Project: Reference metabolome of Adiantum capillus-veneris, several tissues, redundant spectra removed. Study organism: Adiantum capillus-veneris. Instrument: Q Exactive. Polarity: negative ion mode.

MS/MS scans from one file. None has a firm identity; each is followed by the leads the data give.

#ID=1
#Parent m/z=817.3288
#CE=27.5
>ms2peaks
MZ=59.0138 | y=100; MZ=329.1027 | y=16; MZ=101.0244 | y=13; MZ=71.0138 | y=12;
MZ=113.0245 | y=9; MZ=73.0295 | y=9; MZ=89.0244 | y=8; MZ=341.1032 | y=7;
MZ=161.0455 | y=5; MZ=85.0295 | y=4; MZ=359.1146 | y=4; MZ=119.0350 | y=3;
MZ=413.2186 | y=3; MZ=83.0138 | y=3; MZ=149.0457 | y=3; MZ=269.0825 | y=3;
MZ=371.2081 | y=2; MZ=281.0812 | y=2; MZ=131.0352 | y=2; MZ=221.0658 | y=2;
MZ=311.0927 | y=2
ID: Fragments with one fitting formula: 113.0245 C5H5O3-, 101.0244 C4H5O3-, 89.0244 C3H5O3-, 73.0295 C3H5O2-, 71.0138 C3H3O2-, 59.0138 C2H3O2-. No confident formula. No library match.

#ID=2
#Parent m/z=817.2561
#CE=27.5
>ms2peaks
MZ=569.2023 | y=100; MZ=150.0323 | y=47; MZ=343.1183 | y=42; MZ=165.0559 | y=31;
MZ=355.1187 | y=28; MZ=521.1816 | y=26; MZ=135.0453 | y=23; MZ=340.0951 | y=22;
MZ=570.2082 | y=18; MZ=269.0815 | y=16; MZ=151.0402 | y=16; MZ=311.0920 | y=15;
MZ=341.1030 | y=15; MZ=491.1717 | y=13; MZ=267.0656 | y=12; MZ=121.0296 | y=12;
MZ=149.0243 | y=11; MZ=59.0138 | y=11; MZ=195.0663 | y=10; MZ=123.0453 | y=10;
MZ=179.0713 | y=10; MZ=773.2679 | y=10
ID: Best ion formula, uncertain: C39H45O19-. (p = 0.80).
Assigned peaks: 59.0138: C2H3O2-; 121.0296: C7H5O2-; 123.0453: C7H7O2-; 135.0453: C8H7O2-; 149.0243: C8H5O3-; 150.0323: C8H6O3-•; 151.0402: C8H7O3-; 165.0559: C9H9O3-; 179.0713: C10H11O3-; 195.0663: C10H11O4-; 340.0951: C19H16O6-•; 341.1030: C19H17O6-; 355.1187: C20H19O6-; 491.1717: C28H27O8-; 521.1816: C29H29O9-; 773.2679: C38H45O17-

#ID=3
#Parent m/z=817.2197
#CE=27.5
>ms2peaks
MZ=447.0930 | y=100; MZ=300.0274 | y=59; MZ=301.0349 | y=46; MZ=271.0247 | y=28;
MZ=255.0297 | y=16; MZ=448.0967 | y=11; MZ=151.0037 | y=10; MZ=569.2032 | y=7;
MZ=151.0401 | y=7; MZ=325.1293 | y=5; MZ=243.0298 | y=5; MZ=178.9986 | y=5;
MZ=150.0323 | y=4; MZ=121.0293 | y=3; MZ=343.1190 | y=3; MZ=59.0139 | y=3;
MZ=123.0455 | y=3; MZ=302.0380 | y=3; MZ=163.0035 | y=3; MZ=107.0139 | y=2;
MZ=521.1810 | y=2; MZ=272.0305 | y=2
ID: Likely formula C36H38O18 ([M+CH3COO]-, ion C38H41O20-). (p = 0.73).
Assigned peaks: 151.0401: C8H7O3-; 243.0298: C13H7O5-; 300.0274: C15H8O7-•; 325.1293: C16H21O7-; 447.0930: C21H19O11-; 569.2032: C30H33O11-

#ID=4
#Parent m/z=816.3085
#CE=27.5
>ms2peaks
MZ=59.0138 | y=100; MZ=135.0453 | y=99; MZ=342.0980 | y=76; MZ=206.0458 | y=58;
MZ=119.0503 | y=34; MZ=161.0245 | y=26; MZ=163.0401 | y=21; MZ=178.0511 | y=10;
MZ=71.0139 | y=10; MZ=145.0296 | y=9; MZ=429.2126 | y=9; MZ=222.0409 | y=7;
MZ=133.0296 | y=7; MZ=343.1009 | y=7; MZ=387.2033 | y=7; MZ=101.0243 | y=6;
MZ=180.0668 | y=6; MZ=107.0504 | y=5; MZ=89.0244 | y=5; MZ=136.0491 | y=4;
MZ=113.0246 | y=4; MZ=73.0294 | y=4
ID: Fragments with one fitting formula: 107.0504 C7H7O-, 101.0243 C4H5O3-, 89.0244 C3H5O3-, 71.0139 C3H3O2-, 59.0138 C2H3O2-. No confident formula. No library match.

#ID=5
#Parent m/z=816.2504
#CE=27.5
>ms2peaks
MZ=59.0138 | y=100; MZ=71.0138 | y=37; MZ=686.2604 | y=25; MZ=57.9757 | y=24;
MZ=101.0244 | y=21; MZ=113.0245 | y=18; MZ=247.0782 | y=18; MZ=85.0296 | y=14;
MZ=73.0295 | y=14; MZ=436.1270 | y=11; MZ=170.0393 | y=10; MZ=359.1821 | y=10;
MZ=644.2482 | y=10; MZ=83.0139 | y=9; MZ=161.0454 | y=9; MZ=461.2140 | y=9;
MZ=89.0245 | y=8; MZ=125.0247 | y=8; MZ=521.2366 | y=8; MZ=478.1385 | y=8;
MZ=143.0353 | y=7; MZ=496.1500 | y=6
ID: Fragments with one fitting formula: 143.0353 C6H7O4-, 125.0247 C6H5O3-, 113.0245 C5H5O3-, 101.0244 C4H5O3-, 89.0245 C3H5O3-, 85.0296 C4H5O2-, 83.0139 C4H3O2-, 73.0295 C3H5O2-, 71.0138 C3H3O2-, 59.0138 C2H3O2-. Possible markers: 113.0245 (hexuronic acid or hexose fragment). No confident formula. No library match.

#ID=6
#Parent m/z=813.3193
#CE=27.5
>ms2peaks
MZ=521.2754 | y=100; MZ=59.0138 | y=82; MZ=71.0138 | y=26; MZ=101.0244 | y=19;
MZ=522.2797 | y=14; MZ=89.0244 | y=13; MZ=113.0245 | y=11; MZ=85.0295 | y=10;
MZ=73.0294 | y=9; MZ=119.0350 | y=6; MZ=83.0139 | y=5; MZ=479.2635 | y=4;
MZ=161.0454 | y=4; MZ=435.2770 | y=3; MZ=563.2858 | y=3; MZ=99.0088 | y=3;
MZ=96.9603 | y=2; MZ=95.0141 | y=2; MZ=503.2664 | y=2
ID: Best ion formula, uncertain: C38H53O19-. (p = 0.51).
Assigned peaks: 59.0138: C2H3O2-; 71.0138: C3H3O2-; 73.0294: C3H5O2-; 83.0139: C4H3O2-; 85.0295: C4H5O2-; 89.0244: C3H5O3-; 101.0244: C4H5O3-; 113.0245: C5H5O3-; 119.0350: C4H7O4-; 521.2754: C28H41O9-

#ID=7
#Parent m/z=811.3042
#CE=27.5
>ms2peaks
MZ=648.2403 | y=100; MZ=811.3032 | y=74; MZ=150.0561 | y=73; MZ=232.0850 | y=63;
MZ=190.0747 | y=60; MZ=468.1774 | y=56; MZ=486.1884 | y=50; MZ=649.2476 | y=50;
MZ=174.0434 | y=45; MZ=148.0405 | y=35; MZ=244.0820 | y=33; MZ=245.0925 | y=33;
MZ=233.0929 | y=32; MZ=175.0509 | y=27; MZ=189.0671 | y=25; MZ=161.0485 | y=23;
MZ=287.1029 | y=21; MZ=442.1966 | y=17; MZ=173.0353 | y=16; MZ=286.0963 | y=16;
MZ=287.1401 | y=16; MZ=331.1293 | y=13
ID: Fragments with one fitting formula: 150.0561 C8H8NO2-, 148.0405 C8H6NO2-. No confident formula. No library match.

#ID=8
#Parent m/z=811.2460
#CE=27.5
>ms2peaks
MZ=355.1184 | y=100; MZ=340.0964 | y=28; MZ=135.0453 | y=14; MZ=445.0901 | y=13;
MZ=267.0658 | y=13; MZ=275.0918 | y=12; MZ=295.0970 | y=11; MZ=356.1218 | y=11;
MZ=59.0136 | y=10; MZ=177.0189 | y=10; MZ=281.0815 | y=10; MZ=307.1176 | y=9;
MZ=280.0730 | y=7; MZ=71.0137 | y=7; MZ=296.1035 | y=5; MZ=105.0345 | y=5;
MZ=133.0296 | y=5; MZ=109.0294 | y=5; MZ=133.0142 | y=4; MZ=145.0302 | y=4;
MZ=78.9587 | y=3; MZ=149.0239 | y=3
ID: Best ion formula, uncertain: C40H43O18-.
